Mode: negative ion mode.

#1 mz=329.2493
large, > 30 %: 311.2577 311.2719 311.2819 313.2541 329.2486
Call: Best ion formula, uncertain: C22H33O2-. The spectrum may be mixed. Elutes at 8.7 min.

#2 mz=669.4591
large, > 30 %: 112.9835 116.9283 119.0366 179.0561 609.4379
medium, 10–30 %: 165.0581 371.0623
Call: Best ion formula, uncertain: C37H65O10-. A better scan would help confirm this. Much of the strong signal is not assigned to this ion. Elutes at 8.8 min.

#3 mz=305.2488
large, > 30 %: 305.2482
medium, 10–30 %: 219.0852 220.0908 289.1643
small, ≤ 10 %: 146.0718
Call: Best ion formula, uncertain: C20H33O2-. A better scan would help confirm this. Elutes at 8.9 min.

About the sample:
Sample origin: Asparagopsis taxiformis
MS platform: Bruker timsTOF
Study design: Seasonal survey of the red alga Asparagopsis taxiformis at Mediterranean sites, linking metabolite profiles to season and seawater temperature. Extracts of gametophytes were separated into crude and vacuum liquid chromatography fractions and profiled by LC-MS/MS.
This injection: time: Summer; material: gametophyte thalli; sampling year: 2021; fractiontype: H'
Title: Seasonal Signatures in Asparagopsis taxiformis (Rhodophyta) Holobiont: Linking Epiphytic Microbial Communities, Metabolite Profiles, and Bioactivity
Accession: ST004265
